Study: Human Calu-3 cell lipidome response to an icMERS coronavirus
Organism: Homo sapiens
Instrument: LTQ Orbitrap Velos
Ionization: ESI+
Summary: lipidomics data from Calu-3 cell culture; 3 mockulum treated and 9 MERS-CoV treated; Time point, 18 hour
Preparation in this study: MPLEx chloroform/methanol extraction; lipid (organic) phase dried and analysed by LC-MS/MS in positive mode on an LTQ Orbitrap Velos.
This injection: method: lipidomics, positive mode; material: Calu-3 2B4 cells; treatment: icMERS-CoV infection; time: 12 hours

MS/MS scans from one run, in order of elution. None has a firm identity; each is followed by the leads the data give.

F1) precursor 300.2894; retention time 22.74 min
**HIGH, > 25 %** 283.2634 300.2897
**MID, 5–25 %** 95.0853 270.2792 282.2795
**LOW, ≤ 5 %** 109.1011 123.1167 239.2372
[M+H]+ of C18H37NO2; probably Palmitoylethanolamide, CCCCCCCCCCCCCCCC(=O)NCCO or a near isomer. Likely class: Organonitrogen compounds. (p = 0.73).
Annotated peaks: 95.0853: C7H11+; 109.1011: C8H13+; 123.1167: C9H15+; 239.2372: C16H31O+; 270.2792: C17H36NO+; 282.2795: C18H36NO+; 283.2634: C18H35O2+; 300.2897: C18H38NO2+ (precursor)
Possible structures for C18H37NO2 [M+H]+ (probability): 0.73 Palmitoylethanolamide, CCCCCCCCCCCCCCCC(=O)NCCO; 0.04 2-aminoethyl hexadecanoate, CCCCCCCCCCCCCCCC(=O)OCCN; 0.23 none of these

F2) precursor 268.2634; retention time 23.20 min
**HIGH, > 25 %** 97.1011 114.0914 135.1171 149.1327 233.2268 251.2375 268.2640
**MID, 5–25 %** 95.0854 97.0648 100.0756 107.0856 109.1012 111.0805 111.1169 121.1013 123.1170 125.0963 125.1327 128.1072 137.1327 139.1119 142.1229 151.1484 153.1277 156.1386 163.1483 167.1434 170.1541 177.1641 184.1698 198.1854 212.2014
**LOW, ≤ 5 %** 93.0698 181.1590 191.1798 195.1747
Likely the lipid FA 17:1 amide (C17H33NO, [M+H]+). (p = 0.81).
Annotated peaks: 93.0698: C7H9+; 95.0854: C7H11+; 97.0648: C6H9O+; 97.1011: C7H13+; 100.0756: C5H10NO+; 107.0856: C8H11+; 109.1012: C8H13+; 111.0805: C7H11O+; 111.1169: C8H15+; 114.0914: C6H12NO+; 121.1013: C9H13+; 123.1170: C9H15+; 125.0963: C8H13O+; 125.1327: C9H17+; 128.1072: C7H14NO+; 135.1171: C10H15+; 137.1327: C10H17+; 139.1119: C9H15O+; 142.1229: C8H16NO+; 151.1484: C11H19+; 153.1277: C10H17O+; 156.1386: C9H18NO+; 167.1434: C11H19O+; 170.1541: C10H20NO+; 181.1590: C12H21O+; 184.1698: C11H22NO+; 191.1798: C14H23+; 195.1747: C13H23O+; 198.1854: C12H24NO+; 212.2014: C13H26NO+; 233.2268: C17H29+; 251.2375: C17H31O+; 268.2640: C17H34NO+ (precursor)

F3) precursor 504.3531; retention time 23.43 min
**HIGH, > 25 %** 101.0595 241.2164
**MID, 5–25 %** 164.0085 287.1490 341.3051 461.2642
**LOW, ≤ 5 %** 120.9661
Ranked ion formulas (unconfirmed): C26H50NO8+, score 0.76. Under C26H50NO8+: fragment formulas: 341.3051 C21H41O3+, 287.1490 C14H23O6+, 241.2164 C15H29O2+, 101.0595 C5H9O2+.

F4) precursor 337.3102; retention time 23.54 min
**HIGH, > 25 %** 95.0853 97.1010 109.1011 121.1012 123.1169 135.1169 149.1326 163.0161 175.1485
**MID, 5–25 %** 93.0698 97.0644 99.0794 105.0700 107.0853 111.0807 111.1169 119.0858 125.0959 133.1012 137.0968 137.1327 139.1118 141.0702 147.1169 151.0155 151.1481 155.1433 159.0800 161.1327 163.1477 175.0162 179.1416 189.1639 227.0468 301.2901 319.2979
Likely formula C22H40O2 ([M+H]+, ion C22H41O2+). (p = 0.72).
Annotated peaks: 93.0698: C7H9+; 95.0853: C7H11+; 97.0644: C6H9O+; 97.1010: C7H13+; 105.0700: C8H9+; 107.0853: C8H11+; 109.1011: C8H13+; 111.0807: C7H11O+; 111.1169: C8H15+; 119.0858: C9H11+; 121.1012: C9H13+; 123.1169: C9H15+; 125.0959: C8H13O+; 133.1012: C10H13+; 135.1169: C10H15+; 137.0968: C9H13O+; 137.1327: C10H17+; 139.1118: C9H15O+; 147.1169: C11H15+; 149.1326: C11H17+; 151.1481: C11H19+; 155.1433: C10H19O+; 161.1327: C12H17+; 163.1477: C12H19+; 175.1485: C13H19+; 301.2901: C22H37+

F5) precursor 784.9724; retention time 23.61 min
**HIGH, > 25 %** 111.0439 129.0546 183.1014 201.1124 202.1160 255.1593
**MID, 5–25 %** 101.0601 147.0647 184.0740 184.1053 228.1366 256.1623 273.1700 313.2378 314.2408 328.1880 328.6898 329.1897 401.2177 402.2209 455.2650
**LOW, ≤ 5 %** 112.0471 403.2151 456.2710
Low-mass fragments fit 129.0546 C6H9O3+, 111.0439 C6H7O2+, 101.0601 C5H9O2+.

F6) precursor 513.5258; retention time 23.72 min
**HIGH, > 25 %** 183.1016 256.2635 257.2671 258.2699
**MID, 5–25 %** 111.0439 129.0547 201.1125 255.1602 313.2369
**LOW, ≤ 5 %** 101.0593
Possibly a dimer of the ion at 257.2671. Low-mass fragments fit 129.0547 C6H9O3+, 111.0439 C6H7O2+.

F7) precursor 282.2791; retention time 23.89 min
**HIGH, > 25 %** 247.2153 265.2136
Ion formula C18H36NO+; adduct and structure open. A better scan would help confirm this. Some main peaks are unassigned, so the spectrum may be mixed.

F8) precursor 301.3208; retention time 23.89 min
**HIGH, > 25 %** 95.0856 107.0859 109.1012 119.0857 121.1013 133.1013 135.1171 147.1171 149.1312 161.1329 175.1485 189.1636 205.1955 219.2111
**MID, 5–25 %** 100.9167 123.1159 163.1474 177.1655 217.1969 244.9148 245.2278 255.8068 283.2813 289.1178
Low-mass fragments fit 95.0856 C7H11+.

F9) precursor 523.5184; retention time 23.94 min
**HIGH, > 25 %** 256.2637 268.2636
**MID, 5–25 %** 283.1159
Likely formula C33H66N2O2 ([M+H]+, ion C33H67N2O2+). Likely class: Fatty Acyls. (p = 0.76).
Annotated peaks: 256.2637: C16H34NO+; 268.2636: C17H34NO+
Possible structures for C33H66N2O2 [M+H]+ (probability): 0.39 N-[(hexadecanoylamino)methyl]hexadecanamide, CCCCCCCCCCCCCCCC(=O)NCNC(=O)CCCCCCCCCCCCCCC; 0.61 none of these

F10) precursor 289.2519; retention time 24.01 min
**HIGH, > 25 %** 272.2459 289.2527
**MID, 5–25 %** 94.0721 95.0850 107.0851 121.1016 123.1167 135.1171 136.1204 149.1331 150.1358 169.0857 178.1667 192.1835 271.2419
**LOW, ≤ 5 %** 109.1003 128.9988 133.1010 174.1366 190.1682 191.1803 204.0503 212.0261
Ion formula C20H33O+; adduct and structure open.

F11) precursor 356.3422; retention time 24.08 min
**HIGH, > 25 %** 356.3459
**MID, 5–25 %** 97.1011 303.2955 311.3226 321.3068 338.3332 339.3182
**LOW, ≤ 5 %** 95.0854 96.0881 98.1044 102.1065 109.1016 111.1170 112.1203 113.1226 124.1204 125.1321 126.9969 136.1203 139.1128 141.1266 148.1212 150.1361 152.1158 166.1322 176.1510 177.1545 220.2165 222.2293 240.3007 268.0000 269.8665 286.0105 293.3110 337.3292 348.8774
Precursor loses H2O to 338.3332. Low-mass fragments fit 125.1321 C9H17+, 111.1170 C8H15+, 109.1016 C8H13+, 97.1011 C7H13+, 95.0854 C7H11+.

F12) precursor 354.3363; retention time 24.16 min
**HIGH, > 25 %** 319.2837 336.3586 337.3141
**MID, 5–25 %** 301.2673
Tentative composition C22H44NO2+.

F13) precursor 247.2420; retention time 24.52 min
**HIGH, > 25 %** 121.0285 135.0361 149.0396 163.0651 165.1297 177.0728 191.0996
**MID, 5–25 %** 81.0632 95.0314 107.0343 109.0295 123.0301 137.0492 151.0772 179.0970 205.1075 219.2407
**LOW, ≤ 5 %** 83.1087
Ion formula C18H31+; adduct and structure open. A better scan would help confirm this. Some main peaks are unassigned, so the spectrum may be mixed.

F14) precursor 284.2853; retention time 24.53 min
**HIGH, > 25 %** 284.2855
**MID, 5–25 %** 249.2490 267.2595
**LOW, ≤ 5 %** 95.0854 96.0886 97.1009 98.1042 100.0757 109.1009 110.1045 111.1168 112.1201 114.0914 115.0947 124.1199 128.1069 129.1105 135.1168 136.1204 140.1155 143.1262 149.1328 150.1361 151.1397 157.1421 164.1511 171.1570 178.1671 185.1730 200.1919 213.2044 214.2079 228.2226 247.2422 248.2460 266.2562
Precursor loses NH3 to 267.2595, H2O + NH3 to 249.2490.

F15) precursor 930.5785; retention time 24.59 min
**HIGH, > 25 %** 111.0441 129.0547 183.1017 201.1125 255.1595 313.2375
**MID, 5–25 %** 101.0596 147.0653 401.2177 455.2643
Low-mass fragments fit 147.0653 C6H11O4+, 129.0547 C6H9O3+, 111.0441 C6H7O2+, 101.0596 C5H9O2+.

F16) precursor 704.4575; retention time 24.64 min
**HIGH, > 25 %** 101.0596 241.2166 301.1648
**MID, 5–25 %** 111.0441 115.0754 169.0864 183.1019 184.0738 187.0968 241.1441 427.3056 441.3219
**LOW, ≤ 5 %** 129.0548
Likely formula C36H62O12 ([M+NH4]+, ion C36H66NO12+). (p = 0.83).
Annotated peaks: 101.0596: C5H9O2+; 111.0441: C6H7O2+; 115.0754: C6H11O2+; 129.0548: C6H9O3+; 169.0864: C9H13O3+; 183.1019: C10H15O3+; 187.0968: C9H15O4+; 241.1441: C13H21O4+; 241.2166: C15H29O2+; 301.1648: C15H25O6+; 427.3056: C24H43O6+; 441.3219: C25H45O6+
